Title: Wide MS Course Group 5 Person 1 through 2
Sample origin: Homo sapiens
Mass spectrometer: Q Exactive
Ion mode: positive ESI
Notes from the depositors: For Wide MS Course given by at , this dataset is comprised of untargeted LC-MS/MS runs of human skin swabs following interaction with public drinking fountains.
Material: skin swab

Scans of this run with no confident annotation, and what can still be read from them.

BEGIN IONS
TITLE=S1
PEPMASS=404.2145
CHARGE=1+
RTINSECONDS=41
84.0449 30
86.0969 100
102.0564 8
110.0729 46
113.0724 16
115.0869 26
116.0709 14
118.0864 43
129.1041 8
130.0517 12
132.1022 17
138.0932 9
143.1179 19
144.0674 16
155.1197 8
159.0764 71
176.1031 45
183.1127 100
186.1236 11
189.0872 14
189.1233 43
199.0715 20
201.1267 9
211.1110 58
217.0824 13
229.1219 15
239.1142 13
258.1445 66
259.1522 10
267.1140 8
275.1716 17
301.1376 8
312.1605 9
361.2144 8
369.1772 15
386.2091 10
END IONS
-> Tentatively CC(C)C(NC(=O)C(N)CCC(=O)O)C(=O)NC(CCCNC(N)=O)C(=O)O or a related isomer (C16H29N5O7, [M+H]+). Confidence 0.63.
Possible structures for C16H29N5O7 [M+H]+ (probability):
- CC(C)C(NC(=O)C(N)CCC(=O)O)C(=O)NC(CCCNC(N)=O)C(=O)O, p=0.63
- something else, p=0.37
Fragment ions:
- 369.1772 C16H25N4O6+ loss of H2O + NH3
- 275.1716 C11H23N4O4+ loss of C5H7NO3
- 258.1445 C11H20N3O4+ loss of C5H10N2O3
- 239.1142 C10H15N4O3+ loss of C6H15NO4
- 217.0824 C8H13N2O5+ loss of C8H17N3O2
- 199.0715 C8H11N2O4+
- 189.1233 C8H17N2O3+
- 189.0872 C7H13N2O4+
- 186.1236 C8H16N3O2+
- 183.1127 C9H15N2O2+
- 176.1031 C6H14N3O3+
- 159.0764 C6H11N2O3+
- 144.0674 C9H8N2+•
- 143.1179 C7H15N2O+
- 132.1022 C6H14NO2+
- 130.0517 C8H6N2+•
- 118.0864 C5H12NO2+
- 116.0709 C5H10NO2+
- 115.0869 C5H11N2O+
- 86.0969 C5H12N+
- 84.0449 C4H6NO+

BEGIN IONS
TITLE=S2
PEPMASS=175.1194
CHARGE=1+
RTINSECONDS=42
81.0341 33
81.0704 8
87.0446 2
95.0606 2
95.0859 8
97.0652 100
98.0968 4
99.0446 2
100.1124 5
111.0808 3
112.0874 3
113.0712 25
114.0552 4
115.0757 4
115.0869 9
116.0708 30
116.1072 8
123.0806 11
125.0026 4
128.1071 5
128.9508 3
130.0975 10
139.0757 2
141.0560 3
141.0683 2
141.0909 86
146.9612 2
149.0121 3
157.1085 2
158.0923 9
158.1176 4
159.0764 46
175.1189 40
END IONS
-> Likely formula C6H14N4O2 ([M+H]+, ion C6H15N4O2+).

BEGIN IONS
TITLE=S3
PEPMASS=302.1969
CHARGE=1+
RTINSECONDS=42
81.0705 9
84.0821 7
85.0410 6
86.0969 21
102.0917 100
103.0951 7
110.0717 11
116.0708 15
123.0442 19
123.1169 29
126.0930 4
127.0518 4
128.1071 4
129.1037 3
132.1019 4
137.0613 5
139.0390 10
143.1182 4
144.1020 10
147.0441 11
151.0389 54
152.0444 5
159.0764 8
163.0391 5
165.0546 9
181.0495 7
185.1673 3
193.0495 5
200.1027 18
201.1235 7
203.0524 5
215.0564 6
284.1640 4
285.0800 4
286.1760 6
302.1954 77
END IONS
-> [M+H]+ of C15H27NO5; best candidate, uncertain: CC1(C)CC(OC(=O)CCC(=O)O)CC(C)(C)N1CCO. Confidence 0.68.
Possible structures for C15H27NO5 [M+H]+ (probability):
- CC1(C)CC(OC(=O)CCC(=O)O)CC(C)(C)N1CCO, p=0.68
- something else, p=0.32
Fragment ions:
- 302.1954 precursor
- 165.0546 C9H9O3+ loss of C6H19NO2
- 163.0391 C9H7O3+ loss of C6H21NO2
- 151.0389 C8H7O3+ loss of C7H21NO2
- 147.0441 C9H7O2+ loss of C6H21NO3
- 144.1020 C7H14NO2+ loss of C8H14O3
- 139.0390 C7H7O3+ loss of C8H21NO2
- 132.1019 C6H14NO2+ loss of C9H14O3
- 128.1071 C7H14NO+ loss of C8H14O4
- 123.1169 C9H15+ loss of C6H13NO5
- 123.0442 C7H7O2+ loss of C8H21NO3
- 116.0708 C5H10NO2+ loss of C10H18O3
- 102.0917 C5H12NO+
- 86.0969 C5H12N+
- 81.0705 C6H9+

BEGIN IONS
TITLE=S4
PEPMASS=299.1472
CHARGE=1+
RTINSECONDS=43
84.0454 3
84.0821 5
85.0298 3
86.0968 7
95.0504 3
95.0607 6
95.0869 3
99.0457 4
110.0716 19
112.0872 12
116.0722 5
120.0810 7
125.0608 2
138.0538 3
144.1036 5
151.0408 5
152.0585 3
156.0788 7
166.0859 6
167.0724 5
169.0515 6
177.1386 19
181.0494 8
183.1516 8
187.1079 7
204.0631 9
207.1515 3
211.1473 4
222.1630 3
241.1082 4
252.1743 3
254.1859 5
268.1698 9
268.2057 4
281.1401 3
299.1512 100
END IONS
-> Low-mass fragments fit 120.0810 C8H10N+, 95.0607 C5H7N2+, 86.0968 C5H12N+. Candidate ion formulas, none certain: C14H20N4NaO2+ (score 0.08, explains 64%). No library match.

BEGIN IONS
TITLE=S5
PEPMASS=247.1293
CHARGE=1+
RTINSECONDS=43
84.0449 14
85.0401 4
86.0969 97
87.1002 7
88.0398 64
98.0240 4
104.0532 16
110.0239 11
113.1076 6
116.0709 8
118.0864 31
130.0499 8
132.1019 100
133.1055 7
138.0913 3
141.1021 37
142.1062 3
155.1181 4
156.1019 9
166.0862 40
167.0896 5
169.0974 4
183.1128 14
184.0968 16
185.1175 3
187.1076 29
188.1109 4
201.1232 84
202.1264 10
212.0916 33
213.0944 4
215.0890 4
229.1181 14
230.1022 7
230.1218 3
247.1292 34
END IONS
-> Likely formula C10H18N2O5 ([M+H]+, ion C10H19N2O5+). Confidence 1.00.
Possible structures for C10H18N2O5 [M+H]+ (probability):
- aspartylleucine, CC(C)CC(NC(=O)C(N)CC(=O)O)C(=O)O, p=0.30
- Asp-Ile, CCC(C)C(NC(=O)C(N)CC(=O)O)C(=O)O, p=0.23
- something else, p=0.47
Fragment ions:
- 247.1292 precursor
- 230.1022 C10H16NO5+ loss of NH3
- 229.1181 C10H17N2O4+ loss of H2O
- 212.0916 C10H14NO4+ loss of H2O + NH3
- 201.1232 C9H17N2O3+ loss of CH2O2
- 187.1076 C8H15N2O3+ loss of C2H4O2
- 184.0968 C9H14NO3+ loss of CH5NO2
- 183.1128 C9H15N2O2+ loss of CH2O2 + H2O
- 166.0862 C9H12NO2+ loss of CH7NO3
- 156.1019 C8H14NO2+ loss of C2H5NO3
- 155.1181 C8H15N2O+ loss of C2H4O4
- 141.1021 C7H13N2O+ loss of C3H6O4
- 132.1019 C6H14NO2+ loss of C4H5NO3
- 130.0499 C5H8NO3+ loss of C5H11NO2
- 118.0864 C5H12NO2+ loss of C5H7NO3
- 116.0709 C5H10NO2+ loss of C5H9NO3
- 113.1076 C6H13N2+ loss of C4H6O5
- 110.0239 C5H4NO2+ loss of C5H15NO3
- 98.0240 C4H4NO2+ loss of C6H15NO3
- 88.0398 C3H6NO2+ loss of C7H13NO3
- 86.0969 C5H12N+ loss of C5H7NO5
- 84.0449 C4H6NO+ loss of C6H13NO4

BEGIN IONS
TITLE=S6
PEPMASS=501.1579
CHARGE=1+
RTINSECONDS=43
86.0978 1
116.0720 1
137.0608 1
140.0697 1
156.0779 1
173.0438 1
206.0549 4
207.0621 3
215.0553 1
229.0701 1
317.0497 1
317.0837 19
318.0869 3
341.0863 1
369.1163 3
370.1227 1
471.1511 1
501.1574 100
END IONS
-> Tentatively COc1cc(OC)c(OC2OC(COC3OCC(O)(CO)C3O)C(O)C(O)C2O)c(OC)c1 or a related isomer (C20H30O13, [M+Na]+). Class: Organooxygen compounds. Confidence 0.51.
Fragment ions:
- 501.1574 precursor
- 369.1163 C15H22NaO9+ loss of C5H8O4
- 341.0863 C15H17O9+ loss of C5H13NaO4
- 317.0837 C11H18NaO9+ loss of C9H12O4
- 317.0497 C12H13O10+ loss of C8H17NaO3
- 229.0701 C10H13O6+
- 207.0621 C9H12NaO4+
- 206.0549 C9H11NaO4+•
- 137.0608 C8H9O2+

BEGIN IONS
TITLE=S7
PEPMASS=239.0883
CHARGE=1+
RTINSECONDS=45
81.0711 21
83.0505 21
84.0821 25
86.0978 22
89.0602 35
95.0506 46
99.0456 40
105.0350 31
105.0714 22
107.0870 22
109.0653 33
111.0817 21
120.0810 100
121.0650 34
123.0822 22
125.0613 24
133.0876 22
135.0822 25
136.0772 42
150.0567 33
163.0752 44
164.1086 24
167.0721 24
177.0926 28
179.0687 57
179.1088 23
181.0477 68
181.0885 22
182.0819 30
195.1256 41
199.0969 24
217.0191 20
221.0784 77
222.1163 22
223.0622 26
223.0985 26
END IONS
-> Losses from the precursor: H2O to 221.0784, C2H4O2 to 179.0687. Low-mass fragments fit 109.0653 C7H9O+, 89.0602 C4H9O2+. Formula: undetermined. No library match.

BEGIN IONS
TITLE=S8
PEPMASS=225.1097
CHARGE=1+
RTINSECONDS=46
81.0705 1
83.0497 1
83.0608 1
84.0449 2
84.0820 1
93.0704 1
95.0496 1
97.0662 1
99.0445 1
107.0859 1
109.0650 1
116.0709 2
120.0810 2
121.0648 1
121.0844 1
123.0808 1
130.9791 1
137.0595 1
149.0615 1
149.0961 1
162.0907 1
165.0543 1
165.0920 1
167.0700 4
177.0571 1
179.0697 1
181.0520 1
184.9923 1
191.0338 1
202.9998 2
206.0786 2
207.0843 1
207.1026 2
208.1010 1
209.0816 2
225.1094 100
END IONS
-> Low-mass fragments fit 120.0810 C8H10N+, 116.0709 C5H10NO2+, 99.0445 C5H7O2+, 83.0608 C4H7N2+, 83.0497 C5H7O+, 81.0705 C6H9+. Formula: undetermined. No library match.

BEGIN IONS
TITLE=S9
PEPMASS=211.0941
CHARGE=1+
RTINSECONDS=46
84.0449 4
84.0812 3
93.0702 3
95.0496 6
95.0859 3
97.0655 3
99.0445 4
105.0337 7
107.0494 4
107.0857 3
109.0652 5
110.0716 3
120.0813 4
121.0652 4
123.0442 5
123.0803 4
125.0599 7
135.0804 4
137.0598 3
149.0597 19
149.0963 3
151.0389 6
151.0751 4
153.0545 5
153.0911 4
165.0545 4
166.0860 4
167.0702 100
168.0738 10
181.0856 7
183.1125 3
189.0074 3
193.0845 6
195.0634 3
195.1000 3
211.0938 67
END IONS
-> Tentative composition C9H16NaO4+. The call may need more than this one scan.

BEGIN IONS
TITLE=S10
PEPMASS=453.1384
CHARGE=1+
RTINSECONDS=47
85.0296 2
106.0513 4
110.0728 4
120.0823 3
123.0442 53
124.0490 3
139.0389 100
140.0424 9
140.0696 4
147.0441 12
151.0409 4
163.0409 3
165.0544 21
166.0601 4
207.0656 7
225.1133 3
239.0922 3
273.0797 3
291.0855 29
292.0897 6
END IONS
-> Tentatively Catechin 7-O-glucopyranoside, OCC1OC(Oc2cc(O)c3c(c2)OC(c2ccc(O)c(O)c2)C(O)C3)C(O)C(O)C1O or a related isomer (C21H24O11, [M+H]+). Class: Flavonoids. Confidence 0.50.
Possible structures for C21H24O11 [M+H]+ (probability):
- Catechin 7-O-glucopyranoside, OCC1OC(Oc2cc(O)c3c(c2)OC(c2ccc(O)c(O)c2)C(O)C3)C(O)C(O)C1O, p=0.50
- Catechin-5-O-glucoside, OCC1OC(Oc2cc(O)cc3c2CC(O)C(c2ccc(O)c(O)c2)O3)C(O)C(O)C1O, p=0.17
- Catechin 4'-O-glucopyranoside, OCC1OC(Oc2ccc(C3Oc4cc(O)cc(O)c4CC3O)cc2O)C(O)C(O)C1O, p=0.07
- Catechin 3'-glucoside, OCC1OC(Oc2cc(C3Oc4cc(O)cc(O)c4CC3O)ccc2O)C(O)C(O)C1O, p=0.05
- something else, p=0.21
Fragment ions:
- 291.0855 C15H15O6+ loss of C6H10O5
- 207.0656 C11H11O4+
- 165.0544 C9H9O3+
- 147.0441 C9H7O2+
- 139.0389 C7H7O3+
- 123.0442 C7H7O2+

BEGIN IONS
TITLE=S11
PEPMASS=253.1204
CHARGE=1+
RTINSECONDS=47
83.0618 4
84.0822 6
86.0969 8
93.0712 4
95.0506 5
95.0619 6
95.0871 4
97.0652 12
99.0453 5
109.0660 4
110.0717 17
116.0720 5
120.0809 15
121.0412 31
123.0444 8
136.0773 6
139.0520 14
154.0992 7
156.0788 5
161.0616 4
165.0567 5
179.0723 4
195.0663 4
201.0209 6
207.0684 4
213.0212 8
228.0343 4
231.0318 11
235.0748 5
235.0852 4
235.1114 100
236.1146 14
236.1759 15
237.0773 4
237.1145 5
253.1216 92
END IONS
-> Losses from the precursor: H2O to 235.1114. Low-mass fragments fit 123.0444 C7H7O2+, 120.0809 C8H10N+, 97.0652 C6H9O+, 86.0969 C5H12N+. Formula: undetermined. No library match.

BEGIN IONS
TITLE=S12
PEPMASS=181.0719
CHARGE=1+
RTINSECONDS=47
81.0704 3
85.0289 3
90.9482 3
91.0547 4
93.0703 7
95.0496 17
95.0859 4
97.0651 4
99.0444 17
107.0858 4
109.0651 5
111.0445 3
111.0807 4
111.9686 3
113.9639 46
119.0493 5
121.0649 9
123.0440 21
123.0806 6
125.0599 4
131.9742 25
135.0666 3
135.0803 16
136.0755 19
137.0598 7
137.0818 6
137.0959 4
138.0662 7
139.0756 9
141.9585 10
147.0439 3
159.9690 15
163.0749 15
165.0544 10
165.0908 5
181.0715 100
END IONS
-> Tentative composition C7H9N4O2+.

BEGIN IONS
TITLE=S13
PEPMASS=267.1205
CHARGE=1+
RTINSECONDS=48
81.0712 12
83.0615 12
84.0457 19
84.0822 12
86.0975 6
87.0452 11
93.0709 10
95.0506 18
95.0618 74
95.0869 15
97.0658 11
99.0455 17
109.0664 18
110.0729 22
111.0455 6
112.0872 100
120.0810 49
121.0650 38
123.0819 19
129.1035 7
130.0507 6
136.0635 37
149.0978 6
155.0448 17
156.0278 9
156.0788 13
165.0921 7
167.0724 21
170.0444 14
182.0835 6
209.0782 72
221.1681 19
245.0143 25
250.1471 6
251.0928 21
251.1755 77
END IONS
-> Low-mass fragments fit 130.0507 C5H8NO3+, 120.0810 C8H10N+. Formula: undetermined. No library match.

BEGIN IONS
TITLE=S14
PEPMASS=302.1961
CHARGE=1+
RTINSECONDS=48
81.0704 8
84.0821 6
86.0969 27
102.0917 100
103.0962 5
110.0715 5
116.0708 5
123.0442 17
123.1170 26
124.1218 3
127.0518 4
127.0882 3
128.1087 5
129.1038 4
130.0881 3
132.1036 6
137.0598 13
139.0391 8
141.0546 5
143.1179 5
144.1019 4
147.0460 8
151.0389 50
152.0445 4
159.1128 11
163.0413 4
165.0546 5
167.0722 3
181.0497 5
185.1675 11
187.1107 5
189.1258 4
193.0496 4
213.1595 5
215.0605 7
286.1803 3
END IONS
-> Low-mass fragments fit 143.1179 C7H15N2O+, 123.1170 C9H15+, 102.0917 C5H12NO+, 86.0969 C5H12N+, 81.0704 C6H9+. Formula: undetermined. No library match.

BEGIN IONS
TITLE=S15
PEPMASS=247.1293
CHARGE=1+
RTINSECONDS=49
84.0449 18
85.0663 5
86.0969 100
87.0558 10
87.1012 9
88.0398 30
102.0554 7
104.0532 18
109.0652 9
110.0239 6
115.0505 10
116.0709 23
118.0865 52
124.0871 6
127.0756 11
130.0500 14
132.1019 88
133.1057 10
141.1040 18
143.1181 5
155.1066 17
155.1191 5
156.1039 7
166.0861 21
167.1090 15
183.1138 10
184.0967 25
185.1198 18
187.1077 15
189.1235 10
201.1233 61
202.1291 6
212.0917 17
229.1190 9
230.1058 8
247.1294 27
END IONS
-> Likely formula C10H18N2O5 ([M+H]+, ion C10H19N2O5+). Confidence 0.98.
Possible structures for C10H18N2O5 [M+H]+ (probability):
- aspartylleucine, CC(C)CC(NC(=O)C(N)CC(=O)O)C(=O)O, p=0.30
- Asp-Ile, CCC(C)C(NC(=O)C(N)CC(=O)O)C(=O)O, p=0.23
- something else, p=0.47
Fragment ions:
- 247.1294 precursor
- 229.1190 C10H17N2O4+ loss of H2O
- 212.0917 C10H14NO4+ loss of H2O + NH3
- 201.1233 C9H17N2O3+ loss of CH2O2
- 189.1235 C8H17N2O3+ loss of C2H2O2
- 187.1077 C8H15N2O3+ loss of C2H4O2
- 184.0967 C9H14NO3+ loss of CH5NO2
- 183.1138 C9H15N2O2+ loss of CH2O2 + H2O
- 166.0861 C9H12NO2+ loss of CH7NO3
- 155.1066 C9H15O2+ loss of CH4N2O3
- 143.1181 C7H15N2O+ loss of C3H4O4
- 132.1019 C6H14NO2+ loss of C4H5NO3
- 130.0500 C5H8NO3+ loss of C5H11NO2
- 127.0756 C7H11O2+ loss of C3H8N2O3
- 118.0865 C5H12NO2+ loss of C5H7NO3
- 116.0709 C5H10NO2+ loss of C5H9NO3
- 115.0505 C4H7N2O2+ loss of C6H12O3
- 110.0239 C5H4NO2+ loss of C5H15NO3
- 109.0652 C7H9O+ loss of C3H10N2O4
- 102.0554 C4H8NO2+ loss of C6H11NO3
- 88.0398 C3H6NO2+ loss of C7H13NO3
- 87.0558 C3H7N2O+ loss of C7H12O4
- 86.0969 C5H12N+ loss of C5H7NO5
- 84.0449 C4H6NO+ loss of C6H13NO4

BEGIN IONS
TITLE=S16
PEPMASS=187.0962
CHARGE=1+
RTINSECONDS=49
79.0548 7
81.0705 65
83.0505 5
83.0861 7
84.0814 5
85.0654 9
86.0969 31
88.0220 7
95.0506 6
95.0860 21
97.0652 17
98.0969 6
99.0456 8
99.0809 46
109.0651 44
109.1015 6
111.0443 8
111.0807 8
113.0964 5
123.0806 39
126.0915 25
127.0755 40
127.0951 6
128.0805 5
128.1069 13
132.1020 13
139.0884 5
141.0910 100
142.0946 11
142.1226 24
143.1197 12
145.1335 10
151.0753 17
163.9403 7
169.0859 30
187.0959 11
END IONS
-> Losses from the precursor: H2O to 169.0859, 2 H2O to 151.0753, CH2O2 to 141.0910, C2H4O2 to 127.0755. Low-mass fragments fit 127.0755 C7H11O2+, 126.0915 C7H12NO+, 111.0807 C7H11O+, 111.0443 C6H7O2+, 109.1015 C8H13+, 109.0651 C7H9O+, 99.0809 C6H11O+, 97.0652 C6H9O+, 95.0860 C7H11+, 85.0654 C5H9O+, 84.0814 C5H10N+, 83.0861 C6H11+, 81.0705 C6H9+, 79.0548 C6H7+. Formula: undetermined. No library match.
